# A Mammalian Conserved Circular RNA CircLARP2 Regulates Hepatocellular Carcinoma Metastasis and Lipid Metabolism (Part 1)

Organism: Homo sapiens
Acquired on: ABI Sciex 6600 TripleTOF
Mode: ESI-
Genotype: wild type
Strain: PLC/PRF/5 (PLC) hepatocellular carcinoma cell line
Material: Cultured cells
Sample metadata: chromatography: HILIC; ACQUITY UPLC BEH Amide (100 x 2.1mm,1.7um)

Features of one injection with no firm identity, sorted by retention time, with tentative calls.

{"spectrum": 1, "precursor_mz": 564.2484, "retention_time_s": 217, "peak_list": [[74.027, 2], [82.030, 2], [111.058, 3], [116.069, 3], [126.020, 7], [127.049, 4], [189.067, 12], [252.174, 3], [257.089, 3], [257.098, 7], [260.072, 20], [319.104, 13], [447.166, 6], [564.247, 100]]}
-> Low-mass fragments fit 126.020 C5H4NO3-, 111.058 C5H7N2O-. No formula scored well. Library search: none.

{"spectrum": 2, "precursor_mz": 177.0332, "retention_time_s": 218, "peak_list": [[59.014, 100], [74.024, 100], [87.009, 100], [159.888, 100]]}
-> [M-H]- of C5H10N2O3S; a weak lead is Cys-gly, NC(CS)C(=O)NCC(=O)O or something close to it. Likely class: Carboxylic acids and derivatives. This scan alone may not settle the call.
Chance of each structure for C5H10N2O3S [M-H]-: Cys-gly, NC(CS)C(=O)NCC(=O)O, p=0.43; something else, p=0.57
Peak formulas, by exact mass: 59.014 C2H3O2-; 74.024 C2H4NO2-; 87.009 C3H3O3- loss of C2H6N2S

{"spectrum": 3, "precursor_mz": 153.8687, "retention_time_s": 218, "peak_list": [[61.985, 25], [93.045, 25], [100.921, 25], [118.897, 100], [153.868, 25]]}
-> Reads as inorganic or metal-containing ion.

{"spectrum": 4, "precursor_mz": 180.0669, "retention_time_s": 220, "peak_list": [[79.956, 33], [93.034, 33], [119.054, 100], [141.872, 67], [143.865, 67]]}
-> Tentative composition C9H10NO3-. Possibly formed in the source. Much of the strong signal is not assigned to this ion.

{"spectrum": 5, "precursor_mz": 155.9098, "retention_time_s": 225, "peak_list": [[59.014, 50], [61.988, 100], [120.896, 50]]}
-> Reads as inorganic or metal-containing ion. This scan alone may not settle the call. The spectrum may be mixed.

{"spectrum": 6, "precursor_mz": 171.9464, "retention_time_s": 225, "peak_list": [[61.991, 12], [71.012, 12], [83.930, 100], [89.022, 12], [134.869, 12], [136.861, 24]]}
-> Reads as inorganic or metal-containing ion. The spectrum may be mixed.

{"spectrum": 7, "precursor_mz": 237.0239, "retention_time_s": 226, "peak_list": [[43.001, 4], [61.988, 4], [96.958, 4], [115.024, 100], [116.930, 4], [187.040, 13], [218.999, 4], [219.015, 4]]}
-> Ranked ion formulas (unconfirmed): C11H9O4S- (score 0.45, explains 52%). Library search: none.

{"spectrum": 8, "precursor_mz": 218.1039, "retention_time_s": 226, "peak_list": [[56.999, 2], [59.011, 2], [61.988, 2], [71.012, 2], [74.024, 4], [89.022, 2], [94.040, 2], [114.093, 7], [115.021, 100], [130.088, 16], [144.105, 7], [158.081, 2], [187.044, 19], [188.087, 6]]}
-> C9H16NO5-; most likely C9H17NO5 as [M-H]-. No structure assigned. Much of the strong signal is not assigned to this ion.

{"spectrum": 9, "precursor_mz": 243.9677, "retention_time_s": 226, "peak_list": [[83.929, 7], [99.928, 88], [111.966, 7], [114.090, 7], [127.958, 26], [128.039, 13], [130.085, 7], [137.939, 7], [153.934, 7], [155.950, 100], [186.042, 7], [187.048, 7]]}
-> Reads as inorganic or metal-containing ion.

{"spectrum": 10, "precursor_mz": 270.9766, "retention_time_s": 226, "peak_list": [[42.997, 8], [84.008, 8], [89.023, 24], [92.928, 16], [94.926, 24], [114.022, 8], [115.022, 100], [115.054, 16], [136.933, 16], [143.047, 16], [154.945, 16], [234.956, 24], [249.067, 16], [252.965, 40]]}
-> Mass differences fit H2O to 252.965, 2 H2O to 234.956. Low-mass fragments fit 89.023 C3H5O3-, 84.008 C3H2NO2-. No formula scored well. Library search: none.

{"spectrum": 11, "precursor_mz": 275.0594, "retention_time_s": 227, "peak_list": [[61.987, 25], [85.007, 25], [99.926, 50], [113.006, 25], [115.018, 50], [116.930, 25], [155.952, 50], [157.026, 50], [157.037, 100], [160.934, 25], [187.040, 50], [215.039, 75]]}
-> Mass differences fit C2H4O2 to 215.039, C6H10O5 to 113.006. No formula scored well. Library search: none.

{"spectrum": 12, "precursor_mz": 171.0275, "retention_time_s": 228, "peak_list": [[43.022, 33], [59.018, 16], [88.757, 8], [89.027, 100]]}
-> Composition C5H8NaO5-; not identified further. Another ion of the same compound would help confirm this. Much of the strong signal is not assigned to this ion. The spectrum may be mixed.

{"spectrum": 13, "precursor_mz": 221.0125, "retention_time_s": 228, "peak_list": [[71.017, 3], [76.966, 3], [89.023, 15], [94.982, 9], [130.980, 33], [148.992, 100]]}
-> Reads as metal adduct ion.

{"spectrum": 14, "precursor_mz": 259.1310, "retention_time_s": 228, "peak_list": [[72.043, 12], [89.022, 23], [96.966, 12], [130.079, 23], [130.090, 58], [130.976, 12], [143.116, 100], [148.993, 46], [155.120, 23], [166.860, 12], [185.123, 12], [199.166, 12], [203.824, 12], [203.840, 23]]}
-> Composition C11H19N2O5-; not identified further. This scan alone may not settle the call. Much of the strong signal is not assigned to this ion. The spectrum may be mixed.

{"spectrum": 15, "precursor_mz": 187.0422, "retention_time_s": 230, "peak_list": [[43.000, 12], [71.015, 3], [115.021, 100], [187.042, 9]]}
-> Tentative composition C11H7O3-. Possibly formed in the source. Much of the strong signal is not assigned to this ion.

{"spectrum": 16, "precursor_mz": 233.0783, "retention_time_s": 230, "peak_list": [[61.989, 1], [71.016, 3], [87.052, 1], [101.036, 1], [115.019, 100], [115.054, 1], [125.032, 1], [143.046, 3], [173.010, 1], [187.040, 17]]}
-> Tentative composition C8H13N2O6-. This spectrum alone may not be enough to confirm it.

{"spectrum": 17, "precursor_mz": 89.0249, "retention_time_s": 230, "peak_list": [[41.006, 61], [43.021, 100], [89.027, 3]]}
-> Composition C3H5O3-; not identified further. This scan alone may not settle the call.

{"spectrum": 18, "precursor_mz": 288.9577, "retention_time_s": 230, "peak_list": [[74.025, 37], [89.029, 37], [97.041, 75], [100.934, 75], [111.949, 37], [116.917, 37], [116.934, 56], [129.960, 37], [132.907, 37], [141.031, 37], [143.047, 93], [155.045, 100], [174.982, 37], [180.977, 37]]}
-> Reads as inorganic or metal-containing ion.

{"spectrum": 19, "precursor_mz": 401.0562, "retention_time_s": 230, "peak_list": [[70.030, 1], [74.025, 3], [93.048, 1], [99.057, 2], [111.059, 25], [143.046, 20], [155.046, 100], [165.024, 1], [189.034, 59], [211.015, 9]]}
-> Tentative composition C23H14O5P-. Possibly formed in the source. Much of the strong signal is not assigned to this ion.

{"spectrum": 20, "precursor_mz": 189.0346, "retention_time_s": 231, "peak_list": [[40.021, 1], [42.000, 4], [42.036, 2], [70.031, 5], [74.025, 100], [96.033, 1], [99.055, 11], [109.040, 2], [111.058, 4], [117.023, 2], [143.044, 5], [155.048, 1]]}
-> Ranked ion formulas (unconfirmed): C6H9N2O3S- (score 0.88, explains 80%). If right, neutral C6H10N2O3S, [M-H]-. Assuming C6H9N2O3S-: fragment formulas: 99.055 C4H7N2O-, 74.025 C2H4NO2-, 70.031 C3H4NO-. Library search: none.

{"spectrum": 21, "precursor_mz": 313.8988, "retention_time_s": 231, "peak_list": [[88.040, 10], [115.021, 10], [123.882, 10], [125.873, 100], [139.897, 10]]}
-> Reads as inorganic or metal-containing ion.

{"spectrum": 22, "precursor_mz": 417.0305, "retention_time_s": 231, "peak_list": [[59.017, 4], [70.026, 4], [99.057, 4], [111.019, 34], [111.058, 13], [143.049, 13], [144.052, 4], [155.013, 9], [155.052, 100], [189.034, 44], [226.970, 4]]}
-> Low-mass fragments fit 111.058 C5H7N2O-, 111.019 C4H3N2O2-. No formula scored well. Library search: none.

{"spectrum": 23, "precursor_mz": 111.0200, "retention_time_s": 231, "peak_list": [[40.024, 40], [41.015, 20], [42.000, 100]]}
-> Composition C4H3N2O2-; not identified further.
Chance of each structure for C4H4N2O2 [M-H]-: Uracil, O=c1cc[nH]c(=O)[nH]1, p=0.36; 4-methylidenepyrazolidine-3,5-dione, C=C1C(=O)NNC1=O, p=0.04; something else, p=0.60
Peak formulas, by exact mass: 42.000 CNO- loss of C3H3NO

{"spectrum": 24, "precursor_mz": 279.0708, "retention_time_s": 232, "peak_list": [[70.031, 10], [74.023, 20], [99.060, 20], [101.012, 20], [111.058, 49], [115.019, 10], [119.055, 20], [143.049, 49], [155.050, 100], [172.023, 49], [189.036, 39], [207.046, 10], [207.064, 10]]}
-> Low-mass fragments fit 111.058 C5H7N2O-, 70.031 C3H4NO-. No formula scored well. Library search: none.

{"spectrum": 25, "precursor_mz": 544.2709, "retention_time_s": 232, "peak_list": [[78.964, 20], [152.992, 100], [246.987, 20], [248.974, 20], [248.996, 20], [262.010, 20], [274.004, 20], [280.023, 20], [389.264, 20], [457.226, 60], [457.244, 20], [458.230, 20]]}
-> Tentative composition C24H44NNaO9P-. Another ion of the same compound would help confirm this.

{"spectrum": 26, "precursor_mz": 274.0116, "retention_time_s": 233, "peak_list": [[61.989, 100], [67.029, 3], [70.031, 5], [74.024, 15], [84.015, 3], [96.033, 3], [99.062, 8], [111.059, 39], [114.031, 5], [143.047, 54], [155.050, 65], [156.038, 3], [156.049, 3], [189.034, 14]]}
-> Low-mass fragments fit 74.024 C2H4NO2-, 70.031 C3H4NO-. No formula scored well. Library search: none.

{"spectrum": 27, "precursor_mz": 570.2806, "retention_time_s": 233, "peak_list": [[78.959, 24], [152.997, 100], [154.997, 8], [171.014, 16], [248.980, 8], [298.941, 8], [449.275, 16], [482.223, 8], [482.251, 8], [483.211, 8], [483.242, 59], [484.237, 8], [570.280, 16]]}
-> Probably LPS 22:5, C28H46NO9P, as [M-H]-.
Peak formulas, by exact mass: 78.959 O3P-; 152.997 C3H6O5P-; 248.980 C7H6O8P-; 483.211 C24H36O8P- loss of C4H9NO; 570.280 C28H45NO9P- precursor

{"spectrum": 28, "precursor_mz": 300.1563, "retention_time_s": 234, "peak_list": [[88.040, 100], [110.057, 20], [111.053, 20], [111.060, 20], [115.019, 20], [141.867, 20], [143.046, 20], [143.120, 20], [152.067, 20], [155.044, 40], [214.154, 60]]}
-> C13H22N3O5-; most likely C13H23N3O5 as [M-H]-. No structure assigned. This scan alone may not settle the call.
Chance of each structure for C13H23N3O5 [M-H]-: (Ac)2-Lys-Ala, CC(=O)NCCCCC(NC(C)=O)C(=O)NC(C)C(=O)O, p=0.12; something else, p=0.88
Peak formulas, by exact mass: 88.040 C3H6NO2-; 143.046 C5H7N2O3-; 143.120 C7H15N2O-; 152.067 C3H10N3O4-

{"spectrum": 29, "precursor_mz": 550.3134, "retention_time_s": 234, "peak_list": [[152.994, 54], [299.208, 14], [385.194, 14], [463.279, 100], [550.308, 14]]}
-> Tentative composition C26H49NO9P-.
